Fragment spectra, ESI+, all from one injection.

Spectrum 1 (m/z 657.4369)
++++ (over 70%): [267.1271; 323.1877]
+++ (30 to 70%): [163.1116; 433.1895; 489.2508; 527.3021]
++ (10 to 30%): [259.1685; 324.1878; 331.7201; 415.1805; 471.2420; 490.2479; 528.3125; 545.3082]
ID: Composition C39H61O8+; not identified further. A better scan would help confirm this. Retention 10.2 min.

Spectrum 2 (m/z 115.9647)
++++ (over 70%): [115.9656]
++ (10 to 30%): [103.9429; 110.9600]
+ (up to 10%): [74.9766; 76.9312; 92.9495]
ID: Likely inorganic or metal-containing ion. Retention 10.2 min.

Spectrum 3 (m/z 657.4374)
++++ (over 70%): [267.1234 [C14H19O5+]; 323.1854 [C18H27O5+]; 489.2509 [C27H37O8+]]
+++ (30 to 70%): [163.1129; 219.1750 [C15H23O+]; 259.1729; 433.1874 [C23H29O8+]; 527.3003 [C31H43O7+]; 545.3109 [C31H45O8+]]
++ (10 to 30%): [324.1883; 415.1757 [C23H27O7+]; 490.2525; 528.3036; 546.3141]
ID: Tentatively CC(C)(C)c1cc(CCC(=O)OCC(CO)(CO)COC(=O)CCc2cc(C(C)(C)C)c(O)c(C(C)(C)C)c2)cc(C(C)(C)C)c1O (C39H60O8, [M+H]+). Class: Benzene and substituted derivatives. Retention 10.3 min.
Possible structures for C39H60O8 [M+H]+ (probability): CC(C)(C)c1cc(CCC(=O)OCC(CO)(CO)COC(=O)CCc2cc(C(C)(C)C)c(O)c(C(C)(C)C)c2)cc(C(C)(C)C)c1O 59% | CC(C)(C)c1cc(CCC(=O)OCC(C)(COC(=O)CCc2cc(C(C)(C)C)c(O)c(C(C)(C)C)c2)C(O)O)cc(C(C)(C)C)c1O 4% | none of these 37%

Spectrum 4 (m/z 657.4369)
++++ (over 70%): [267.1243; 323.1866 [C18H27O5+]; 489.2495 [C27H37O8+]]
+++ (30 to 70%): [163.1120 [C11H15O+]; 219.1755 [C15H23O+]; 259.1689 [C17H23O2+]; 433.1862 [C23H29O8+]; 527.3022 [C31H43O7+]; 545.3116 [C31H45O8+]]
++ (10 to 30%): [415.1774 [C23H27O7+]; 471.2407; 490.2506; 528.3071; 546.3138]
ID: Tentatively CC(C)(C)c1cc(CCC(=O)OCC(CO)(CO)COC(=O)CCc2cc(C(C)(C)C)c(O)c(C(C)(C)C)c2)cc(C(C)(C)C)c1O (C39H60O8, [M+H]+). Class: Benzene and substituted derivatives. Retention 10.3 min.
Possible structures for C39H60O8 [M+H]+ (probability): CC(C)(C)c1cc(CCC(=O)OCC(CO)(CO)COC(=O)CCc2cc(C(C)(C)C)c(O)c(C(C)(C)C)c2)cc(C(C)(C)C)c1O 61% | CC(C)(C)c1cc(CCC(=O)OCC(C)(COC(=O)CCc2cc(C(C)(C)C)c(O)c(C(C)(C)C)c2)C(O)O)cc(C(C)(C)C)c1O 7% | none of these 32%

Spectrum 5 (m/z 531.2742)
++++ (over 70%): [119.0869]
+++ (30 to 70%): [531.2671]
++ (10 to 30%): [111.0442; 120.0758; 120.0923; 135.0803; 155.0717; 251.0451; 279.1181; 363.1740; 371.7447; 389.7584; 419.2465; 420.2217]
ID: Formula: undetermined. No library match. Retention 10.3 min.

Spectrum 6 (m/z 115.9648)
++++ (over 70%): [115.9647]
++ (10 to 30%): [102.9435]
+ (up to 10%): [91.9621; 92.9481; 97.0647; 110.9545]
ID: Likely inorganic or metal-containing ion. Retention 10.3 min.

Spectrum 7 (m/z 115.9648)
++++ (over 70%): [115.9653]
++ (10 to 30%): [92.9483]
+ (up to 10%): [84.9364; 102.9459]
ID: Likely inorganic or metal-containing ion. A better scan would help confirm this. Retention 10.3 min.

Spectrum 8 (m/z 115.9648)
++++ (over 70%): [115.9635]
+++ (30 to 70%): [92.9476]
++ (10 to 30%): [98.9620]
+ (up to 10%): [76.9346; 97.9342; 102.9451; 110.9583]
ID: Likely inorganic or metal-containing ion. Retention 10.4 min.

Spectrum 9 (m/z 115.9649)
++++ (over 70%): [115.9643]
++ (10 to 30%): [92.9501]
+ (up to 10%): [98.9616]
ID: Likely inorganic or metal-containing ion. A better scan would help confirm this. Retention 10.4 min.

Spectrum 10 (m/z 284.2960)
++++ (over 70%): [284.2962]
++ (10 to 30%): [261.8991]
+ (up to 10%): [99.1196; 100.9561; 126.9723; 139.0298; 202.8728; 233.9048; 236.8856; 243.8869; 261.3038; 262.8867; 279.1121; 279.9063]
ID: Ion formula probably C18H38NO+. A better scan would help confirm this. Retention 10.4 min.

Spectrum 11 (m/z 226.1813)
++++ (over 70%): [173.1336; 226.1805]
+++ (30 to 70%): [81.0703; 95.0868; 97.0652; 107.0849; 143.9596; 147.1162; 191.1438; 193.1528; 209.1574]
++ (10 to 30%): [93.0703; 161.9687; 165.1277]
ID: Composition C13H24NO2+; not identified further. A better scan would help confirm this. Retention 10.5 min.

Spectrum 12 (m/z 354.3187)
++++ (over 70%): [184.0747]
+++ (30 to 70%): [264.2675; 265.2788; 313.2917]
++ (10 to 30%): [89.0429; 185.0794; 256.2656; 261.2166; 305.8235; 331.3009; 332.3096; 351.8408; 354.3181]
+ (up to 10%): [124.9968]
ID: Formula: undetermined. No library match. Retention 10.5 min.

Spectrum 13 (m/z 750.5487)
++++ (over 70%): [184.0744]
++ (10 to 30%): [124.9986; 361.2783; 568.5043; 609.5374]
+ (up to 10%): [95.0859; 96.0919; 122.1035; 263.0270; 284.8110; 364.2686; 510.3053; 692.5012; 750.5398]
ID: Ion formula probably C40H81NO7PS+. Retention 10.5 min.

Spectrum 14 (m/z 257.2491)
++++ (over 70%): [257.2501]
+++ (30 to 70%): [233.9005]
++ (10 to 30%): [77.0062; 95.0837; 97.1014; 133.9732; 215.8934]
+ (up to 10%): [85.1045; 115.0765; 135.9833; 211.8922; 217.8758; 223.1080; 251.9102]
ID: Formula: undetermined. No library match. Retention 10.5 min.

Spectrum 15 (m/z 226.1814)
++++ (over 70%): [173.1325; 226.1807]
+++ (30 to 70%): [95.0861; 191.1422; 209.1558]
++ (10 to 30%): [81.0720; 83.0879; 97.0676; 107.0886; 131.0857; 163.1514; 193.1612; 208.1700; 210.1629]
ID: Composition C13H24NO2+; not identified further. A better scan would help confirm this. Retention 10.5 min.

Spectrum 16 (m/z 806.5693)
++++ (over 70%): [184.0735 [C5H15NO4P+]]
+++ (30 to 70%): [806.5709 [precursor]]
++ (10 to 30%): [804.5468]
+ (up to 10%): [125.0002 [C2H6O4P+]; 185.0787; 599.4986]
ID: Likely formula C46H80NO8P ([M+H]+, ion C46H81NO8P+). Class: Glycerophospholipids. A better scan would help confirm this. Retention 10.5 min.

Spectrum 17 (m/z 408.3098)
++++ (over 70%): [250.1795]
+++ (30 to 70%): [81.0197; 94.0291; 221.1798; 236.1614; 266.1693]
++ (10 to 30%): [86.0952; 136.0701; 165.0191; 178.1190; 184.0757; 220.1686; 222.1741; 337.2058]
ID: Ion formula probably C24H42NO4+. A better scan would help confirm this. Retention 10.5 min.

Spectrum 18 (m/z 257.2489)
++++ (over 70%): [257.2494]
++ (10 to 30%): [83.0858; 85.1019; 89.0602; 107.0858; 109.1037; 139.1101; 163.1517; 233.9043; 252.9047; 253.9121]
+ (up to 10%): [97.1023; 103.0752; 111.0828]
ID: Formula: undetermined. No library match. Retention 10.5 min.

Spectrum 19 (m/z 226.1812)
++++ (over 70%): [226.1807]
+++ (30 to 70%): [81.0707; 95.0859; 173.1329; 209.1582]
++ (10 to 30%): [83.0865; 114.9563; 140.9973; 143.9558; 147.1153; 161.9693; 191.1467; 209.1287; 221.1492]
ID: Ion formula probably C13H24NO2+. Retention 10.5 min.

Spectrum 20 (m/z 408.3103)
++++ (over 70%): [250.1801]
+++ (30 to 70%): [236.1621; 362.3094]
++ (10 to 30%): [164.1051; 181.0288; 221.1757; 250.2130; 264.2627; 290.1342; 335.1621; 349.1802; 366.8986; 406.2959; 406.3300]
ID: Ion formula probably C24H42NO4+. Some main peaks are unassigned, so the spectrum may be mixed. Retention 10.5 min.

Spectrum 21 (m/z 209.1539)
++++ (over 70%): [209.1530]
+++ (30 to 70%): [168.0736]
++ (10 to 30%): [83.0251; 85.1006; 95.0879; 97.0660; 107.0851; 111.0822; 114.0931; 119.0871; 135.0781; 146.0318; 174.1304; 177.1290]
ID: Ion formula probably C13H21O2+. Some main peaks are unassigned, so the spectrum may be mixed. Retention 10.5 min.

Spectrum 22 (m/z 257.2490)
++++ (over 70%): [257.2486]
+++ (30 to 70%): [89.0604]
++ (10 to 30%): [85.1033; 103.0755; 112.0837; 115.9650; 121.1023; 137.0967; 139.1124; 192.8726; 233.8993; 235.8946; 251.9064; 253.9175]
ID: Composition C16H33O2+; not identified further. A better scan would help confirm this. Retention 10.5 min.

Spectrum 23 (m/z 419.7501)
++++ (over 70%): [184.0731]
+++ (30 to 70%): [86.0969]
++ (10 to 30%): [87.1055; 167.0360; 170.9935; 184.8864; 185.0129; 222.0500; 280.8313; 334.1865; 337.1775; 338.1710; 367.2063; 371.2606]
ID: Formula: undetermined. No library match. Retention 10.6 min.

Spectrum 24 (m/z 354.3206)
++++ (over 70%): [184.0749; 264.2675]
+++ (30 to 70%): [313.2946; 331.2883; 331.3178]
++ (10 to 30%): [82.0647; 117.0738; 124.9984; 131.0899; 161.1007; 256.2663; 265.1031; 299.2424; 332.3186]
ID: Formula: undetermined. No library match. Retention 10.6 min.

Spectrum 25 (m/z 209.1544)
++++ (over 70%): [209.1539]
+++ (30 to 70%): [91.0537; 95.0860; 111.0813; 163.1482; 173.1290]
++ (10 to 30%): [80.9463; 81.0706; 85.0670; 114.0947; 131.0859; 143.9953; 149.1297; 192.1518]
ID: Ion formula probably C13H21O2+. Retention 10.6 min.

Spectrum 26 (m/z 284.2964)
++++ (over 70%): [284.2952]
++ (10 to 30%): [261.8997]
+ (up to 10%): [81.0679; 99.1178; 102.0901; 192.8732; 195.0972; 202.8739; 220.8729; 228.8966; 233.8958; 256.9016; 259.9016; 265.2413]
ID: Ion formula probably C18H38NO+. A better scan would help confirm this. Retention 10.7 min.

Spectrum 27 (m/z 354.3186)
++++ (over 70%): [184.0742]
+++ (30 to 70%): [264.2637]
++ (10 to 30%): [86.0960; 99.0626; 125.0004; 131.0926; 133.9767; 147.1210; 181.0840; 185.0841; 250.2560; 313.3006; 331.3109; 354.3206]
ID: Formula: undetermined. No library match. Retention 10.7 min.

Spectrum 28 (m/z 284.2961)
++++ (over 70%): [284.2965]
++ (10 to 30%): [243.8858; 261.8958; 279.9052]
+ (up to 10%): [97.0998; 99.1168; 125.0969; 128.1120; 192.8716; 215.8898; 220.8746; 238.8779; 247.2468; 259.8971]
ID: Ion formula probably C18H38NO+. A better scan would help confirm this. Retention 10.7 min.

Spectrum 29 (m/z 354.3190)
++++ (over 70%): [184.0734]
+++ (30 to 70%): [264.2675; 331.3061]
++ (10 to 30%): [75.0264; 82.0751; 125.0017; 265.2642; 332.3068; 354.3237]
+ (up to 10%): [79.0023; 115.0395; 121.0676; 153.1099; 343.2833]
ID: Formula: undetermined. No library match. Retention 10.7 min.

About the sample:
Species: Homo sapiens
Mass spectrometer: maXis 4G
Preparation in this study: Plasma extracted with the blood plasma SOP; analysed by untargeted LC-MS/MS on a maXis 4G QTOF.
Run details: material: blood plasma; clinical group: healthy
Dataset: Nobel twin study blood plasma
